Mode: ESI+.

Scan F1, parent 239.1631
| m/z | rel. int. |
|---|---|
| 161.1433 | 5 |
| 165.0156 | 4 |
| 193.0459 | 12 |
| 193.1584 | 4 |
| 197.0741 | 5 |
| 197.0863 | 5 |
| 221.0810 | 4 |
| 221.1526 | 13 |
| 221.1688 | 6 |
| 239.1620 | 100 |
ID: Ion formula C12H24NaO3+; adduct and structure open. This ion alone may not settle the call. Retention time: 883 s.

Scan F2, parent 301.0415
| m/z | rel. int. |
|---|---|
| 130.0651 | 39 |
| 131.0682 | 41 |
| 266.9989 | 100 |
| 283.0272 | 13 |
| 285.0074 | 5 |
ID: Reads as siloxane background ion. Confidence 0.95. Retention time: 884 s.

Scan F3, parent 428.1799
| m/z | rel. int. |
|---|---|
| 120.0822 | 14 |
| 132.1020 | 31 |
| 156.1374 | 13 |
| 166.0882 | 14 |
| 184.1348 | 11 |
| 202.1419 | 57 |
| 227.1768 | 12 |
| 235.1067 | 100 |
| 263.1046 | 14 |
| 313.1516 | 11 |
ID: [M+H]+ of C22H25N3O6; probably Asp-Phe-Phe, NC(CC(=O)O)C(=O)NC(Cc1ccccc1)C(=O)NC(Cc1ccccc1)C(=O)O or a near isomer. Likely class: Polypeptides. Confidence 0.73. Retention time: 856 s.
Ranked candidates for C22H25N3O6 [M+H]+: Asp-Phe-Phe, NC(CC(=O)O)C(=O)NC(Cc1ccccc1)C(=O)NC(Cc1ccccc1)C(=O)O 73%; other 27%

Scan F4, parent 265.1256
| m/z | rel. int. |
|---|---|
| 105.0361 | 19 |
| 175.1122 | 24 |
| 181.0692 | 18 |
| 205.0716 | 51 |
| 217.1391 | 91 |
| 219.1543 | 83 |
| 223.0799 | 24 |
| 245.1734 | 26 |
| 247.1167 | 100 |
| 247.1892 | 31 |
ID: Losses from the precursor: H2O to 247.1167, C3H6 to 223.0799. Retention time: 881 s.

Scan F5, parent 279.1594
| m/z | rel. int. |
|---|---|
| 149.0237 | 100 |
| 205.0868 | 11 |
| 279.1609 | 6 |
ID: [M+H]+ of C16H22O4; a weak lead is Dibutyl phthalate, CCCCOC(=O)c1ccccc1C(=O)OCCCC or something close to it. Likely class: Benzene and substituted derivatives. Confidence 0.52. Retention time: 871 s.
Ranked candidates for C16H22O4 [M+H]+: Dibutyl phthalate, CCCCOC(=O)c1ccccc1C(=O)OCCCC 52%; Butyl isobutyl phthalate, CCCCOC(=O)c1ccccc1C(=O)OCC(C)C 9%; Octyl hydrogen phthalate, CCCCCCCCOC(=O)c1ccccc1C(=O)O 5%; other 34%

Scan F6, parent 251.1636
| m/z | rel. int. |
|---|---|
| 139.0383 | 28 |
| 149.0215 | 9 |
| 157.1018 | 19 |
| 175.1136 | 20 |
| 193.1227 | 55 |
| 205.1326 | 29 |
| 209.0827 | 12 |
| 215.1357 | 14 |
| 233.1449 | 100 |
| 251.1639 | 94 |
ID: Likely formula C15H22O3 ([M+H]+, ion C15H23O3+). Retention time: 875 s.

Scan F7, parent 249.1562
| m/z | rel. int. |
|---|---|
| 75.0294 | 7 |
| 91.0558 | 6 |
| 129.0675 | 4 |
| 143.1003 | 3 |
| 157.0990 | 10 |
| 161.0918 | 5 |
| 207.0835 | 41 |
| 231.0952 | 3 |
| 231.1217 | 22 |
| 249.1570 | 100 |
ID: Ion formula C12H22N2NaO2+; adduct and structure open. This ion alone may not settle the call. Retention time: 859 s.

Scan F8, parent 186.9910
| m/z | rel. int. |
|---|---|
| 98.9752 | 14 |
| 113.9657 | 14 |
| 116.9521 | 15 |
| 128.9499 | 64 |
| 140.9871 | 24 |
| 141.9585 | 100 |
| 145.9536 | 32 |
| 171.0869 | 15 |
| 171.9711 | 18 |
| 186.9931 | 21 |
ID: Reads as inorganic or metal-containing ion. Confidence 0.80. Retention time: 878 s.

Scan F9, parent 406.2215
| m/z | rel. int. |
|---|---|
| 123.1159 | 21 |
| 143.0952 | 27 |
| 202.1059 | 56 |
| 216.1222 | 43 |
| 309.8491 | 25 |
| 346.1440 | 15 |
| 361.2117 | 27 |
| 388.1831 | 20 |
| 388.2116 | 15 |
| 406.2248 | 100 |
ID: Losses from the precursor: H2O to 388.2116. Retention time: 874 s.

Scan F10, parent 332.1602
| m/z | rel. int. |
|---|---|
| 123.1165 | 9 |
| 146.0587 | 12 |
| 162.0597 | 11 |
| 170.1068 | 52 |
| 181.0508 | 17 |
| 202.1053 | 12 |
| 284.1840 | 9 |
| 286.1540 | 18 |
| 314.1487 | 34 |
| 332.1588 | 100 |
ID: Likely formula C17H21N3O4 ([M+H]+, ion C17H22N3O4+). Confidence 0.85. Retention time: 872 s.
Ranked candidates for C17H21N3O4 [M+H]+: CC(C)CC1NC(=O)C2CC3(O)c4ccc(O)cc4NC3N2C1=O (in silico) 6%; CC(C)CC1NC(=O)C2CC3(O)c4c(O)cccc4NC3N2C1=O (in silico) 3%; CC(C)CC1NC(=O)C2CC3(O)c4ccccc4NC3ON2C1=O (in silico) 3%; other 88%

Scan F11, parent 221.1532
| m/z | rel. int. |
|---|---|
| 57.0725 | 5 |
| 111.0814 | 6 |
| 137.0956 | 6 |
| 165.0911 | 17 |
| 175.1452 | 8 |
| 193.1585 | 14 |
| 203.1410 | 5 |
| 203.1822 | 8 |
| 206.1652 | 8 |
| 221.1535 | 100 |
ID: Ion formula C14H21O2+; adduct and structure open. This scan alone may not settle the call. Retention time: 880 s.

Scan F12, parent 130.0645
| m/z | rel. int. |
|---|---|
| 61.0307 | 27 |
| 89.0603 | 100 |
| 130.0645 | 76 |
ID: Ion formula probably C9H8N+. Some main peaks are unassigned, so the spectrum may be mixed. Retention time: 884 s.

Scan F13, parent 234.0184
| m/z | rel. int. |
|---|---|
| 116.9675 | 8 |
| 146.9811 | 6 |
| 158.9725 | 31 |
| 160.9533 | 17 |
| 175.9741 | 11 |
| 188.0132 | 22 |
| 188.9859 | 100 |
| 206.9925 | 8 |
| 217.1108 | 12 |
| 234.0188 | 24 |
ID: Reads as inorganic or metal-containing ion. Confidence 0.80. Retention time: 875 s.

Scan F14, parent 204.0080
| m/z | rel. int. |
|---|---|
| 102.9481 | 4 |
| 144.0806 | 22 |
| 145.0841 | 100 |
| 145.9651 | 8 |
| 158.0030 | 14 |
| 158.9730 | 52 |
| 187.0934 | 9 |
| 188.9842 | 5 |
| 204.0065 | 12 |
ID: Reads as inorganic or metal-containing ion. This scan alone may not settle the call. Confidence 0.73. Retention time: 867 s.

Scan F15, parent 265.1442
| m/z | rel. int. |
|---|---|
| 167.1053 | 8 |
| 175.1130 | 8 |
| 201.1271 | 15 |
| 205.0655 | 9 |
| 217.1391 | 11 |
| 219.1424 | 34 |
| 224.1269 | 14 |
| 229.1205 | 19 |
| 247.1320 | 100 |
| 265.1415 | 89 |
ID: Likely formula C15H20O4 ([M+H]+, ion C15H21O4+). Likely class: Prenol lipids. Confidence 0.86. Retention time: 855 s.

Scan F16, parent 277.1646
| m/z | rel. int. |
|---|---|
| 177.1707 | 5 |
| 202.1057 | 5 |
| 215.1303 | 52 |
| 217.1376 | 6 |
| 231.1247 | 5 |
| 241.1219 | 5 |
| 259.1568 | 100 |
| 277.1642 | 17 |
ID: Likely formula C13H24O6 ([M+H]+, ion C13H25O6+). This scan alone may not settle the call. Confidence 0.93. Retention time: 871 s.
Ranked candidates for C13H24O6 [M+H]+: bis(2-hydroxyethyl) nonanedioate, O=C(CCCCCCCC(=O)OCCO)OCCO 44%; 9-[2-(2-hydroxyethoxy)ethoxy]-9-oxononanoic acid, O=C(O)CCCCCCCC(=O)OCCOCCO 9%; other 47%

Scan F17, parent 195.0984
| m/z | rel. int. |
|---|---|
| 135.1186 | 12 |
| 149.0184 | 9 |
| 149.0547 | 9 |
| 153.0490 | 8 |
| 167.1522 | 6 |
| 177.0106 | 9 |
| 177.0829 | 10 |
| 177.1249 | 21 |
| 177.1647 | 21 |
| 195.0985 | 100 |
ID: Ion formula probably C9H16NaO3+. This ion alone may not settle the call. Retention time: 867 s.

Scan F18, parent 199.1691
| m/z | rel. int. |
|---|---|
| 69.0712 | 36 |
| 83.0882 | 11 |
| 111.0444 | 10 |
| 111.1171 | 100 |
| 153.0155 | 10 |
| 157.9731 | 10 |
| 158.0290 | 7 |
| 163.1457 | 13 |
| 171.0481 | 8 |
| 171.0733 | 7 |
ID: Candidate ion formulas, none certain: C12H23O2+ 0.48. Small ions: 111.1171 C8H15+, 69.0712 C5H9+. Retention time: 869 s.

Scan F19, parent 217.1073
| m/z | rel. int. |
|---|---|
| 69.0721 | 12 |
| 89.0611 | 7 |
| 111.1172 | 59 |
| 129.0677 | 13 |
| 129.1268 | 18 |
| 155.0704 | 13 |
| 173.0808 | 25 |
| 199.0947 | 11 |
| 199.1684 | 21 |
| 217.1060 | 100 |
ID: Ion formula probably C10H17O5+. This spectrum alone may not be enough to confirm it. Confidence 0.62. Retention time: 882 s.
Ranked candidates: Lactone G (AA-DEG), O=C1CCCCC(=O)OCCOCCO1 as [M+H]+ 17%; bis(2-hydroxyethyl) hexanedioate, O=C(CCCCC(=O)OCCO)OCCO as [M+H-H2O]+ 5%; other 78%

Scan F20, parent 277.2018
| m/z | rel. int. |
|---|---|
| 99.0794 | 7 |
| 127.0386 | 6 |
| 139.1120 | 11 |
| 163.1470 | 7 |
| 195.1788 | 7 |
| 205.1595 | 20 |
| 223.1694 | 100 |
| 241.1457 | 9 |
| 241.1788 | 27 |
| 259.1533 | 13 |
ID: Candidate ion formulas, none certain: C14H29O5+ 0.59. The first would be C14H28O5 as [M+H]+. Losses from the precursor: 3 H2O to 223.1694. Retention time: 857 s.

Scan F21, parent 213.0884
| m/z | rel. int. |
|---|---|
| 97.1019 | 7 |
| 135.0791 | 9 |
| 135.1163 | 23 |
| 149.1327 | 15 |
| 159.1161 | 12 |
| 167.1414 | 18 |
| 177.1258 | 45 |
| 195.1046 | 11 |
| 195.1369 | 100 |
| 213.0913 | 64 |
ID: Ion formula C12H14NaO2+; adduct and structure open. This ion alone may not settle the call. Some main peaks are unassigned, so the spectrum may be mixed. Retention time: 867 s.

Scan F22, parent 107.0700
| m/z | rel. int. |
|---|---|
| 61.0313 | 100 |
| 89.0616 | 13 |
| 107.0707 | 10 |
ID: Likely formula C4H10O3 ([M+H]+, ion C4H11O3+). Some main peaks are unassigned, so the spectrum may be mixed. Retention time: 869 s.

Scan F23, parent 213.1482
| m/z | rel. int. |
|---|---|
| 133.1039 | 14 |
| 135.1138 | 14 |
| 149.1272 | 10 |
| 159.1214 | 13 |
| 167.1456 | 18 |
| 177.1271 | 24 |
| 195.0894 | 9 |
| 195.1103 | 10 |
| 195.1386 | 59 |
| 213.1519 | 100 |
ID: Candidate ion formulas, none certain: C12H21O3+ 0.76. Losses from the precursor: H2O to 195.1386, 2 H2O to 177.1271. Retention time: 869 s.

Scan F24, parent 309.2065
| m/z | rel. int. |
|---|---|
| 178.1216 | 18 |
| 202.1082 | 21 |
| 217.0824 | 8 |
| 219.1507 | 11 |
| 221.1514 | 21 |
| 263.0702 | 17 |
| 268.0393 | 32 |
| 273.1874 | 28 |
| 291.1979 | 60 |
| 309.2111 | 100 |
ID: Losses from the precursor: H2O to 291.1979, 2 H2O to 273.1874. Retention time: 876 s.

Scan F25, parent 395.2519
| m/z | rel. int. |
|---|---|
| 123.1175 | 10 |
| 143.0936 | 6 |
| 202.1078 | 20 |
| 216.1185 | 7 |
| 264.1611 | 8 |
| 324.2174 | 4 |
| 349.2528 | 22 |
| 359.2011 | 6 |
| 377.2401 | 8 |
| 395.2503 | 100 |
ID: Losses from the precursor: H2O to 377.2401. Small ions: 123.1175 C9H15+. Retention time: 874 s.

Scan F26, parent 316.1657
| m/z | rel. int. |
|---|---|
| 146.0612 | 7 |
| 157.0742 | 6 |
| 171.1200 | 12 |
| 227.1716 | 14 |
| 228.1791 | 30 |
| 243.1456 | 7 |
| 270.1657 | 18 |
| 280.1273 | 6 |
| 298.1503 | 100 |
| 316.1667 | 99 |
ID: Likely formula C17H21N3O3 ([M+H]+, ion C17H22N3O3+). Some main peaks are unassigned, so the spectrum may be mixed. Retention time: 871 s.

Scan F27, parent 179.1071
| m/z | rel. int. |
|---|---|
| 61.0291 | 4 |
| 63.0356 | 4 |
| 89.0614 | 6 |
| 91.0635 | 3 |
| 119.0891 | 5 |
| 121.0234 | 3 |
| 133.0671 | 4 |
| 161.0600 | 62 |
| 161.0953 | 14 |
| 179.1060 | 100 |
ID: Likely formula C11H14O2 ([M+H]+, ion C11H15O2+). Retention time: 856 s.

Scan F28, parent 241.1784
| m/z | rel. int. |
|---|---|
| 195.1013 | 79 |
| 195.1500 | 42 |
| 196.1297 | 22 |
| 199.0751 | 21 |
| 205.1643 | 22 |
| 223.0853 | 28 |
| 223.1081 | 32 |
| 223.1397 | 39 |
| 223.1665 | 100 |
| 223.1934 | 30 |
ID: Losses from the precursor: H2O to 223.1665. Retention time: 859 s.

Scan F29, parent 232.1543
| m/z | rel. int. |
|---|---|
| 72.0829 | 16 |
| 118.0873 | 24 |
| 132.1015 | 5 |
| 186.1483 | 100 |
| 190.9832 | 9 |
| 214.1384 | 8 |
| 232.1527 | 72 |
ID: Ion formula C11H22NO4+; adduct and structure open. This scan alone may not settle the call. Confidence 0.91. Retention time: 870 s.

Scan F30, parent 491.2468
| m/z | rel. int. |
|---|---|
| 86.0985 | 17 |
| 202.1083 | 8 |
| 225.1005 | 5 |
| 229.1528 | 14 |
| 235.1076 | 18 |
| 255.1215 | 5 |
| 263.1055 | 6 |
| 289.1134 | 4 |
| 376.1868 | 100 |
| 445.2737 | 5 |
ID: Likely formula C24H34N4O7 ([M+H]+, ion C24H35N4O7+). Confidence 0.80. Retention time: 865 s.
Ranked candidates for C24H34N4O7 [M+H]+: CC(C)CC(NC(=O)C(Cc1ccccc1)NC(=O)C(N)CC(=O)O)C(=O)N1CCCC1C(=O)O (in silico) 7%; CCC(C)C(NC(=O)C(Cc1ccccc1)NC(=O)C(N)CC(=O)O)C(=O)N1CCCC1C(=O)O (in silico) 6%; other 87%

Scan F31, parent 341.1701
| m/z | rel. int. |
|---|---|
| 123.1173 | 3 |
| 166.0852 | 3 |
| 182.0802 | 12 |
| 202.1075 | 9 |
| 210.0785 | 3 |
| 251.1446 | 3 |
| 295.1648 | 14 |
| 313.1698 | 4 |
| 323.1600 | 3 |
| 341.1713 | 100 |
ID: Ion formula probably C16H25N2O6+. Confidence 0.57. Retention time: 872 s.

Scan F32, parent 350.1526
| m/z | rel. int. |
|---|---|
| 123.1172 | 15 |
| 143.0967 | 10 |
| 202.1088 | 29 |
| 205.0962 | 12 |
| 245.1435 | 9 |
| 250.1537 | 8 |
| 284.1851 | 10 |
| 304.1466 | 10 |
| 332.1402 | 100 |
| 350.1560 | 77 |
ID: Losses from the precursor: H2O to 332.1402, CH2O2 to 304.1466. Small ions: 123.1172 C9H15+. Retention time: 872 s.

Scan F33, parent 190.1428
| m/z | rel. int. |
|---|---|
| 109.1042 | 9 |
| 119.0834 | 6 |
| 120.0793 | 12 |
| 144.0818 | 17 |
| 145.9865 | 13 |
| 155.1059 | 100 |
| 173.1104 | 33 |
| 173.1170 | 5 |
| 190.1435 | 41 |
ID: Ion formula probably C9H20NO3+. This scan alone may not settle the call. Confidence 0.73. Retention time: 875 s.

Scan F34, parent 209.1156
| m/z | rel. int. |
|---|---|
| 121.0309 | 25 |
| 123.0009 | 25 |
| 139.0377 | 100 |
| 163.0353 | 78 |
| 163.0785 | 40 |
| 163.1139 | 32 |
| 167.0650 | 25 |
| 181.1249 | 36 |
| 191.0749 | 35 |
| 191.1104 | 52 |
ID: No annotation. Retention time: 869 s.

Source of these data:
Source: Aspergillus sydowii
Instrument: TripleTOF 5600
Study design: Aspergillus sydowii was grown at optimal (1 M) and saturated (5.13 M) NaCl to study the metabolome under hypersaline stress. Culture supernatants were compared with their matching salt media controls without the fungus.
Time: 4 days
Material: culture supernatant
Method: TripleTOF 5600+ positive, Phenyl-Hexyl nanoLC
Strain: EXF-12860
Treatment: 1 M NaCl (optimal)
Study: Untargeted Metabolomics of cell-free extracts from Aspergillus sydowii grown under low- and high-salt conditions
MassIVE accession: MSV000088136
